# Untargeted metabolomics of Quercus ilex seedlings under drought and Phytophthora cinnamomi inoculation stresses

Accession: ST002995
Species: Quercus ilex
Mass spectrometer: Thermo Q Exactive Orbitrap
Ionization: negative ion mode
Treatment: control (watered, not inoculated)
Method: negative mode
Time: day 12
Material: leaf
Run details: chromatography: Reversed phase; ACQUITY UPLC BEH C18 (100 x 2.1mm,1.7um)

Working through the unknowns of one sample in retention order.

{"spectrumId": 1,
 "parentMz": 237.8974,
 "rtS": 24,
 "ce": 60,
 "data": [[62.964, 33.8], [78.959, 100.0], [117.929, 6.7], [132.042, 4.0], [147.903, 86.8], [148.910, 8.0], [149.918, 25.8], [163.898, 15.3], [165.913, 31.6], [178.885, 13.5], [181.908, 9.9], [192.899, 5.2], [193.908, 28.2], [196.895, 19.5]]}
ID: Reads as inorganic or metal-containing ion.

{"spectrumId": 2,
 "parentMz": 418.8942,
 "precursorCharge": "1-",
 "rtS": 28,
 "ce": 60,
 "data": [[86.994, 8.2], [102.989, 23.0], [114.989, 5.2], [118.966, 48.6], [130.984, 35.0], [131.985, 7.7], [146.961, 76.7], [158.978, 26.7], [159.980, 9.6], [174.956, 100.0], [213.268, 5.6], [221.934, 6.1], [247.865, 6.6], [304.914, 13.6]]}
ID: Reads as inorganic or metal-containing ion.

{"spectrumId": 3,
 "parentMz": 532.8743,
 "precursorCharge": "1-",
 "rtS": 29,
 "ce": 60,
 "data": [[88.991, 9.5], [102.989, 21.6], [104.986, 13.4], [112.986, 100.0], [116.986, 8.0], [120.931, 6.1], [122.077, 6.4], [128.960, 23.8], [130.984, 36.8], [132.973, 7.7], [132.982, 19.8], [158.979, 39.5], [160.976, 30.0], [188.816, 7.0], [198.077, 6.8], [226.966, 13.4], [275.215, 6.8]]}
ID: Reads as inorganic or metal-containing ion.

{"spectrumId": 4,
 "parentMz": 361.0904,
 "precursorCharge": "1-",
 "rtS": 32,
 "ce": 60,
 "data": [[59.014, 89.2, "C2H3O2-"], [71.014, 68.4, "C3H3O2-"], [75.009, 28.1, "C2H3O3-"], [81.952, 15.8], [85.030, 34.0, "C4H5O2-"], [89.024, 60.2, "C3H5O3-"], [96.045, 16.7], [96.960, 75.7], [101.025, 43.7, "C4H5O3-"], [119.035, 25.2, "C4H7O4-"], [195.052, 35.6], [287.684, 20.2], [325.115, 100.0, "C12H21O10- loss of HCl"], [345.400, 22.2], [361.092, 24.8, "precursor"]]}
ID: Tentative composition C12H22ClO10-.
Chance of each structure for C12H22O10 [M+Cl]-: 30% Neohesperidose, CC1OC(OC2C(O)OC(CO)C(O)C2O)C(O)C(O)C1O; 6% OCC1OC(OC2C(CO)OCC(O)C2O)C(O)C(O)C1O; 3% Robinose, CC1OC(OCC2OC(O)C(O)C(O)C2O)C(O)C(O)C1O; 61% none of these

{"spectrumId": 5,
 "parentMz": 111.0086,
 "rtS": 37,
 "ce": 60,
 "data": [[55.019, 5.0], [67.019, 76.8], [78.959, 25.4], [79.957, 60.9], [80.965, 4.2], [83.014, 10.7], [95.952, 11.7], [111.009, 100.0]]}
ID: Ion C5H3O3-, likely [M-H]- of C5H4O3; structure open.

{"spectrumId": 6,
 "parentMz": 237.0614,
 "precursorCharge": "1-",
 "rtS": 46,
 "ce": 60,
 "data": [[57.035, 24.5, "C3H5O-"], [59.014, 27.6, "C2H3O2-"], [70.878, 10.4], [71.014, 14.7, "C3H3O2-"], [75.009, 24.5, "C2H3O3-"], [78.959, 31.5], [85.030, 20.3, "C4H5O2-"], [87.009, 17.6, "C3H3O3-"], [99.926, 48.2], [102.948, 13.5], [111.009, 24.8, "C5H3O3-"], [116.929, 100.0], [129.020, 53.4, "C5H5O4-"], [131.035, 11.1, "C5H7O4-"], [140.861, 16.4], [141.020, 31.2, "C6H5O4- loss of C2H8O4"], [154.043, 14.8], [159.029, 14.8, "C6H7O5- loss of C2H6O3"], [159.169, 13.0], [161.922, 12.1], [163.061, 17.8, "C6H11O5- loss of C2H2O3"], [191.056, 16.4, "C7H11O6- loss of CH2O2"], [196.799, 15.0], [196.884, 16.5]]}
ID: The ion is C8H13O8-.

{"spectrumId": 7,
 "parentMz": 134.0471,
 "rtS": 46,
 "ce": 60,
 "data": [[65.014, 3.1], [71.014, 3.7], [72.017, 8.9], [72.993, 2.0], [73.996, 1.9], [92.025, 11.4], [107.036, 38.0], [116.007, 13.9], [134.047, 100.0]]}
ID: Precursor loses HCN to 107.036. Low-mass fragments fit 107.036 C4H3N4-, 92.025 C4H2N3-, 72.993 C2HO3-, 71.014 C3H3O2-. No confident formula. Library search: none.

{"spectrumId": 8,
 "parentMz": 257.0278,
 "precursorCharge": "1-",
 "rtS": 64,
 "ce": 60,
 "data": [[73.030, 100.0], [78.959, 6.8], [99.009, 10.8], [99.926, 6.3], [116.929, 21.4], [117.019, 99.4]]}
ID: Low-mass fragments fit 117.019 C4H5O4-, 99.009 C4H3O3-, 73.030 C3H5O2-. No confident formula. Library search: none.
